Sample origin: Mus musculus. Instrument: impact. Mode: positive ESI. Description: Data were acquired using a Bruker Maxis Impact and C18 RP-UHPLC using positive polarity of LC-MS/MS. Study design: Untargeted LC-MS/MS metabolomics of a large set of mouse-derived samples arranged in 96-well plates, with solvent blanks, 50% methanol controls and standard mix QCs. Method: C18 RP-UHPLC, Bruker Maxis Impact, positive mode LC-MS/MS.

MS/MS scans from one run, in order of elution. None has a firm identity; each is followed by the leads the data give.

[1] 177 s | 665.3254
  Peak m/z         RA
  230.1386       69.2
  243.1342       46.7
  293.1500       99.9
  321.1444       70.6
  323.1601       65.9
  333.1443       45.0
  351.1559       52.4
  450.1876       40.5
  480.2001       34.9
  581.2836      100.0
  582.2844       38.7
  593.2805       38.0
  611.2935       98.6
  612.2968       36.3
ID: Losses from the precursor: 3 H2O to 611.2935. Tentative formulas, best first: C33H49N2O12+ (score 0.21, explains 100%). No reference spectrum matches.

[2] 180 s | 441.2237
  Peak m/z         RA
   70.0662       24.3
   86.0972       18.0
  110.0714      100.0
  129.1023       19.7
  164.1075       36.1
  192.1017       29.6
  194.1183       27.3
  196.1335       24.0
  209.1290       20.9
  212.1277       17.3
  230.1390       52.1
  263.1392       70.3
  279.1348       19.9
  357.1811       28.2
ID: Low-mass fragments fit 164.1075 C10H14NO+, 86.0972 C5H12N+, 70.0662 C4H8N+. Often a marker: 86.0972 (leucine or isoleucine immonium), 70.0662 (proline immonium); isomers are possible. Formula: undetermined. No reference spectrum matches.

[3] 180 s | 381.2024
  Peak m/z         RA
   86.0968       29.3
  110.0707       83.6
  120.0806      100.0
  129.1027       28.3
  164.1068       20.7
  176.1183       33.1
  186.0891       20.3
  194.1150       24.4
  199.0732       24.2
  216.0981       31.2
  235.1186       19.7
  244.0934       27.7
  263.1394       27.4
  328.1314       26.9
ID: Low-mass fragments fit 129.1027 C6H13N2O+, 120.0806 C8H10N+, 86.0968 C5H12N+. Often a marker: 120.0806 (phenylalanine immonium), 86.0968 (leucine or isoleucine immonium); isomers are possible. Formula: undetermined. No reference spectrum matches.

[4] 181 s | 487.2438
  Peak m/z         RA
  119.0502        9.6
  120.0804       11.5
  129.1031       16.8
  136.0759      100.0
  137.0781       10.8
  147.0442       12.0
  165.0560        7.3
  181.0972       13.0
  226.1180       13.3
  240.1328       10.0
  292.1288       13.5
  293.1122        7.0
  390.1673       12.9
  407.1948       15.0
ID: Low-mass fragments fit 136.0759 C8H10NO+, 129.1031 C6H13N2O+, 120.0804 C8H10N+. Often a marker: 136.0759 (tyrosine immonium); isomers are possible. Formula: undetermined. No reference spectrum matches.

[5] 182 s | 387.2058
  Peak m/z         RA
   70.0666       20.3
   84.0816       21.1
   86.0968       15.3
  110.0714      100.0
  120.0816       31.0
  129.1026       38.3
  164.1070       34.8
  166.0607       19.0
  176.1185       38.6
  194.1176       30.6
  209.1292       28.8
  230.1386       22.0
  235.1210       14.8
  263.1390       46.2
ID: Low-mass fragments fit 129.1026 C6H13N2O+, 86.0968 C5H12N+, 84.0816 C5H10N+. Often a marker: 86.0968 (leucine or isoleucine immonium), 84.0816 (lysine or pipecolate immonium); isomers are possible. Formula: undetermined. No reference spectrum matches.

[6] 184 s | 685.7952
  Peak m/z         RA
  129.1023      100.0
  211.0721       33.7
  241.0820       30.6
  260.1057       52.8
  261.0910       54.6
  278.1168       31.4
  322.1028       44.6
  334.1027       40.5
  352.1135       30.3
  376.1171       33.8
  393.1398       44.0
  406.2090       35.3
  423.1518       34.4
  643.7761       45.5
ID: Formula: undetermined. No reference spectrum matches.

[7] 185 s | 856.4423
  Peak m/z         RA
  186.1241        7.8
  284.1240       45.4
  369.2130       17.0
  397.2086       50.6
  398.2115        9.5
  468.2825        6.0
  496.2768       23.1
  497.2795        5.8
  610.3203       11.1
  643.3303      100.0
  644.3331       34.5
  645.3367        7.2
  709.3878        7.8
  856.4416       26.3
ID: C37H62N9O14+; most likely C37H61N9O14 as [M+H]+. No structure assigned. Likely class: Carboxylic acids and derivatives. Estimated probability 0.85.
Chance of each structure for C37H61N9O14 [M+H]+: CCC(C)C(NC(=O)C(CCC(=O)O)NC(=O)CNC(=O)C1CCCN1C(=O)C(NC(=O)C(N)CC(N)=O)C(C)C)C(=O)NC(C(=O)NC(CCC(=O)O)C(=O)O)C(C)C (in silico) (0.07) | CC(C)CC(NC(=O)C(CCC(=O)O)NC(=O)CNC(=O)C1CCCN1C(=O)C(NC(=O)C(N)CC(N)=O)C(C)C)C(=O)NC(C(=O)NC(CCC(=O)O)C(=O)O)C(C)C (in silico) (0.04) | something else (0.89)

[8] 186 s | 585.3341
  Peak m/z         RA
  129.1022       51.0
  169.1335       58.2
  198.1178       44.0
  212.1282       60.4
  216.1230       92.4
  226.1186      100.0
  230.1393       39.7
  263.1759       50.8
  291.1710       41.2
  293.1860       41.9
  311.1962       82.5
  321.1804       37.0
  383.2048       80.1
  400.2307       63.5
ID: Formula: undetermined. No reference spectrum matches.

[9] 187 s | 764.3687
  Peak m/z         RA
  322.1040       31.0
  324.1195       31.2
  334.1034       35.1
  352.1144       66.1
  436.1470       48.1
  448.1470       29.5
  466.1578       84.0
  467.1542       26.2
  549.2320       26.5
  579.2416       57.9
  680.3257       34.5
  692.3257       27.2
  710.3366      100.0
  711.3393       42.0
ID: Losses from the precursor: 3 H2O to 710.3366. Formula: undetermined. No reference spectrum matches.

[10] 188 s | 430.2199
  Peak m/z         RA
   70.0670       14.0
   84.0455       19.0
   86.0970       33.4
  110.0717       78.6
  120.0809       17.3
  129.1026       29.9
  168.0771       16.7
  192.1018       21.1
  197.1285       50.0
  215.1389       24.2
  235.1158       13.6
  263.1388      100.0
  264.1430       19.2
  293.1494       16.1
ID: Low-mass fragments fit 129.1026 C6H13N2O+, 120.0809 C8H10N+, 86.0970 C5H12N+. Often a marker: 120.0809 (phenylalanine immonium), 86.0970 (leucine or isoleucine immonium); isomers are possible. Formula: undetermined. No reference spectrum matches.

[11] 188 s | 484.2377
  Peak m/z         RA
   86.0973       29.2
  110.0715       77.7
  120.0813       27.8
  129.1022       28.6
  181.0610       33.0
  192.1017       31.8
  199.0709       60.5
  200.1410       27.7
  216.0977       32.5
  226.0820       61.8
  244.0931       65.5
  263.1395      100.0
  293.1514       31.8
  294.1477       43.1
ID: Low-mass fragments fit 120.0813 C8H10N+, 86.0973 C5H12N+. Often a marker: 120.0813 (phenylalanine immonium), 86.0973 (leucine or isoleucine immonium); isomers are possible. Formula: undetermined. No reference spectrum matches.

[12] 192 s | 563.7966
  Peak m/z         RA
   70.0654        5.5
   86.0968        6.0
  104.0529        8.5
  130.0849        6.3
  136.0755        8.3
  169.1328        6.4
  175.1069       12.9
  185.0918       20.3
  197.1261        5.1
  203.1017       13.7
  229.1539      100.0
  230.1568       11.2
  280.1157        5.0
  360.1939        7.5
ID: Low-mass fragments fit 86.0968 C5H12N+, 70.0654 C4H8N+. Formula: undetermined. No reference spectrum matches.

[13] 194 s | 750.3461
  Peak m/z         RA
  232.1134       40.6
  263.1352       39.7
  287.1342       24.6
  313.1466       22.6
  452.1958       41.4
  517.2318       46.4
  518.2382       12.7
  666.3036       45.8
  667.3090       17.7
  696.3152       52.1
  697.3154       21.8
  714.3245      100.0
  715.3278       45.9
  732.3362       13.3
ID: Losses from the precursor: H2O to 732.3362, 2 H2O to 714.3245, 3 H2O to 696.3152. Formula: undetermined. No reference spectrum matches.

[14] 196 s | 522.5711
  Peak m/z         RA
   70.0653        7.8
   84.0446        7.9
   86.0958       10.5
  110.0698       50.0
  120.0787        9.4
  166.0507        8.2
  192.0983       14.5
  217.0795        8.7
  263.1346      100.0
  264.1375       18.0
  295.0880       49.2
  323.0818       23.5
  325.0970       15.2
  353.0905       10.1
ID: Low-mass fragments fit 86.0958 C5H12N+, 84.0446 C4H6NO+, 70.0653 C4H8N+. Formula: undetermined. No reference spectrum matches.

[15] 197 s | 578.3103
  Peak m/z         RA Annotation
  116.0691       20.8
  120.0780       10.4
  136.0731       34.5
  147.0739       18.6
  173.1256       58.7
  201.1198      100.0
  202.1238       10.1
  211.1414        8.7
  219.1111       10.4 C12H15N2O2+
  235.1415       11.2
  244.1252       66.7 C5H18N5O6+
  245.1273        8.9
  279.1292       34.6 C9H19N4O6+
  300.1868       46.3 C9H26N5O6+
ID: C28H44N5O8+; most likely C28H43N5O8 as [M+H]+. No structure assigned. Estimated probability 0.79.

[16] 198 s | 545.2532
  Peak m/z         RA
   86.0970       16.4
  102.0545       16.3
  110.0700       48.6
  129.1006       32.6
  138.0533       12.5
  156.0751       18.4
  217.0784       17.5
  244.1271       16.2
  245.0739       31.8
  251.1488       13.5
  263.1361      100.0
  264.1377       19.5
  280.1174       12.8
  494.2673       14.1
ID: Low-mass fragments fit 102.0545 C4H8NO2+, 86.0970 C5H12N+. Often a marker: 86.0970 (leucine or isoleucine immonium); isomers are possible. Formula: undetermined. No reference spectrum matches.

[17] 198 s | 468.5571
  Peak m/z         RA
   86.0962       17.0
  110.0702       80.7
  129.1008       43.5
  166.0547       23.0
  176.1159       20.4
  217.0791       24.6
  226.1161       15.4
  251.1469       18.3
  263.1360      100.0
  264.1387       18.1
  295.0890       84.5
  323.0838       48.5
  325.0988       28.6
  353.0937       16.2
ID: Low-mass fragments fit 86.0962 C5H12N+. Often a marker: 86.0962 (leucine or isoleucine immonium); isomers are possible. Formula: undetermined. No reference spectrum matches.

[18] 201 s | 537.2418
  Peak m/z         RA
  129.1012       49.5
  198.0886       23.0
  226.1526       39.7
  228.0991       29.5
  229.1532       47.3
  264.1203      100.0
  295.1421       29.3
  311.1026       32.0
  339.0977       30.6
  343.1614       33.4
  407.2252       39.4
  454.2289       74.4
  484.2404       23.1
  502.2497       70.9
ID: Formula: undetermined. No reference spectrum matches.

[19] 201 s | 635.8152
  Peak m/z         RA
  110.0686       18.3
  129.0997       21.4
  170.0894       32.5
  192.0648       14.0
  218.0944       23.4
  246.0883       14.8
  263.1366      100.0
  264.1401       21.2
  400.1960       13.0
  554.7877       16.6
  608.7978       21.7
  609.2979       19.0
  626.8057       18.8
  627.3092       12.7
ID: Formula: undetermined. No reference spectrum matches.

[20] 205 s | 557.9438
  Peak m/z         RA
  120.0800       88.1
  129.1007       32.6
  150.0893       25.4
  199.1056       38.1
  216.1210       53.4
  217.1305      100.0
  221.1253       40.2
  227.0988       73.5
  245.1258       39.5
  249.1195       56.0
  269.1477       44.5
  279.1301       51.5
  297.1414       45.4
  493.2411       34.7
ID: Low-mass fragments fit 120.0800 C8H10N+. Often a marker: 120.0800 (phenylalanine immonium); isomers are possible. Formula: undetermined. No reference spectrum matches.

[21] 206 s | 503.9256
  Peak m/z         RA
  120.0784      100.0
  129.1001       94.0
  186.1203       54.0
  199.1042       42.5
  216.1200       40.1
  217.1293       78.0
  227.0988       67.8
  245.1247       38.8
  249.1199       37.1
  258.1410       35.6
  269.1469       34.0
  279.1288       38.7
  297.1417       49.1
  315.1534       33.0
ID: Formula: undetermined. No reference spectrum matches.

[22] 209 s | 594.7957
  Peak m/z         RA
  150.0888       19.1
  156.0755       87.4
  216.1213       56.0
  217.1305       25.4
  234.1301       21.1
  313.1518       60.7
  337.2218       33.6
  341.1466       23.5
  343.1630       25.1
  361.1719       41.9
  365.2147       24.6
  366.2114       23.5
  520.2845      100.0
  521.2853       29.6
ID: Formula: undetermined. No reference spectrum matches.

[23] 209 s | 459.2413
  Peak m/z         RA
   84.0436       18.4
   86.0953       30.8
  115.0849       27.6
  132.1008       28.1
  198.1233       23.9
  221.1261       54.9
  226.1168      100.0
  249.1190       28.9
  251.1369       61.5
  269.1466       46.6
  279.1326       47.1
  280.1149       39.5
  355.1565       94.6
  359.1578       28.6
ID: Low-mass fragments fit 115.0849 C5H11N2O+, 86.0953 C5H12N+. Often a marker: 86.0953 (leucine or isoleucine immonium); isomers are possible. Formula: undetermined. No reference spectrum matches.

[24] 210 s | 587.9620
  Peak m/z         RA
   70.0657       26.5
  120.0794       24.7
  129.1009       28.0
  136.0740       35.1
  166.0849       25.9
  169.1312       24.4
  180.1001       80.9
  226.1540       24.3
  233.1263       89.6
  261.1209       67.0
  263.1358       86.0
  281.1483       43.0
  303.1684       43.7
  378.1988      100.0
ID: Low-mass fragments fit 70.0657 C4H8N+. Often a marker: 70.0657 (proline immonium); isomers are possible. Formula: undetermined. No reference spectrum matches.

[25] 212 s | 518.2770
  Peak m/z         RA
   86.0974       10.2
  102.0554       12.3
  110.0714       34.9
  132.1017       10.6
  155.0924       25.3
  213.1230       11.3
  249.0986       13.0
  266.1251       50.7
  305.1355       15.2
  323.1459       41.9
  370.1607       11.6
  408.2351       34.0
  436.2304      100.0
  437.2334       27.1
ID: Low-mass fragments fit 102.0554 C4H8NO2+, 86.0974 C5H12N+. Formula: undetermined. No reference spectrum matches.

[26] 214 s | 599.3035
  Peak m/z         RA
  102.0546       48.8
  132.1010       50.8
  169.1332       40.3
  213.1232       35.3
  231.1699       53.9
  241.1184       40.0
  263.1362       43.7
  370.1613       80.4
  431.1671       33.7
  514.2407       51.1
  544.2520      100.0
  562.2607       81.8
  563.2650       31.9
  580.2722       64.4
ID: Low-mass fragments fit 102.0546 C4H8NO2+. Formula: undetermined. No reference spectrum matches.

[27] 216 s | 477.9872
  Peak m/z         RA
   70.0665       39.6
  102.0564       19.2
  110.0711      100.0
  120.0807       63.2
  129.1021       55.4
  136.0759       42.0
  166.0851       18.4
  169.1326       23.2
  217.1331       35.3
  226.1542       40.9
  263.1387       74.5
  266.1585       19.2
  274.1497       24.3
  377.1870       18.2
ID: Low-mass fragments fit 120.0807 C8H10N+. Often a marker: 120.0807 (phenylalanine immonium); isomers are possible. Formula: undetermined. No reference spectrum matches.

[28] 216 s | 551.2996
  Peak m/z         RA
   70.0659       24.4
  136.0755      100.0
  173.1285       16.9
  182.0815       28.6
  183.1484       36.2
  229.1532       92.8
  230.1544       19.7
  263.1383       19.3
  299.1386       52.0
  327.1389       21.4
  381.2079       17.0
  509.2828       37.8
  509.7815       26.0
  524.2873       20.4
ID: Losses from the precursor: HCN to 524.2873. Low-mass fragments fit 70.0659 C4H8N+. Often a marker: 70.0659 (proline immonium); isomers are possible. Formula: undetermined. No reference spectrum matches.

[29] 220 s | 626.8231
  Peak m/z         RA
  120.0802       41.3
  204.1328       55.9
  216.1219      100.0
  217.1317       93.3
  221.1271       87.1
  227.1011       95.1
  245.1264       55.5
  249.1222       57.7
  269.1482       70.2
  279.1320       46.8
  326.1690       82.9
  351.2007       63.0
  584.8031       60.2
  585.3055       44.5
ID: Low-mass fragments fit 120.0802 C8H10N+. Often a marker: 120.0802 (phenylalanine immonium); isomers are possible. Formula: undetermined. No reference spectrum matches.
